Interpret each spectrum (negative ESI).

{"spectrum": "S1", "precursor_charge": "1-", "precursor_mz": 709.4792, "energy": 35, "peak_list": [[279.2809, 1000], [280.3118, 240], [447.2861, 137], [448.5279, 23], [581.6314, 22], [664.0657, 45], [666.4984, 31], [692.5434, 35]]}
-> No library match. Formula candidates: C42H65N2O7- (score 0.29, explains 36%). Retention 5323 s.

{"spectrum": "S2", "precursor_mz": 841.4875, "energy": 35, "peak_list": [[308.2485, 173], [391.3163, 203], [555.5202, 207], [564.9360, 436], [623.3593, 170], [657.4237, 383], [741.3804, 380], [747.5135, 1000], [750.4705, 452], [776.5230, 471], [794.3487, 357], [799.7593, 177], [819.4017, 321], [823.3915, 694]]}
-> Best ion formula, uncertain: C44H71O15-. What was isolated is the M+2 isotope of that ion. The spectrum may be mixed. Retention 5307 s.

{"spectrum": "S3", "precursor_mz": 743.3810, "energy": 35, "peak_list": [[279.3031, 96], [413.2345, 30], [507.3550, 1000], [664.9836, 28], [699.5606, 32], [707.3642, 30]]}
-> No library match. Formula candidates: C45H51N4O6- (score 0.08, explains 56%). The spectrum may be mixed. Retention 5432 s.

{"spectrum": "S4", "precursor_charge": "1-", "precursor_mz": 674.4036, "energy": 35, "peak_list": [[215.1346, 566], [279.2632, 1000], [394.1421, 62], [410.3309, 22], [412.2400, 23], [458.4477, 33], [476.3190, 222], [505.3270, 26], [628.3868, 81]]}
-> Best ion formula, uncertain: C34H61NO10P-. This scan alone may not settle the call. Much of the strong signal is not assigned to this ion. Retention 5479 s.

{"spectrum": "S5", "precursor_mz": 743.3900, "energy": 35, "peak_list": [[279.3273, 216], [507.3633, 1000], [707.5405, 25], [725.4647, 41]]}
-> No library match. Formula candidates: C43H55N2O9- (score 0.12, explains 54%). Retention 5429 s.

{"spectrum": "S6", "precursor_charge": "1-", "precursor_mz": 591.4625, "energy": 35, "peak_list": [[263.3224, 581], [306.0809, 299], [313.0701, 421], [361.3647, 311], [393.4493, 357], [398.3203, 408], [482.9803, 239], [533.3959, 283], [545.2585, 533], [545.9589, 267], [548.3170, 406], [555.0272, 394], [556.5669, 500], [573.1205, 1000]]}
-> Best ion formula, uncertain: C36H63O6-. Another ion of the same compound would help confirm this. Much of the strong signal is not assigned to this ion. Retention 5256 s.

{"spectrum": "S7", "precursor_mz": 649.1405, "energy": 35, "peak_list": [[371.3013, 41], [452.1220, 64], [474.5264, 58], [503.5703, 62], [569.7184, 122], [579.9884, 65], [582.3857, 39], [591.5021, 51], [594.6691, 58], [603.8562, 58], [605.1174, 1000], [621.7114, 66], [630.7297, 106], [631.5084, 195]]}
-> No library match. Formula candidates: C29H29O17- (score 0.19, explains 21%). Retention 5494 s.

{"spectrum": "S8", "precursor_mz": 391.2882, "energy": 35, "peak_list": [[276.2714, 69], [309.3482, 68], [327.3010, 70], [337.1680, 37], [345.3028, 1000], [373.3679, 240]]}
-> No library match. Formula candidates: C22H39N4S- (score 0.45, explains 43%). Retention 5513 s.

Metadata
Listed for the study as a whole: Petroselinum crispum, blank sample
Acquired on: LTQ-FT (Thermo Fisher Scientific)
Run details: tissue: shoot; cultivar: Paramount; organism: Petroselinum crispum; treatment: cultivation shelf grown
Dataset: LC-MS analysis of parsley
Repository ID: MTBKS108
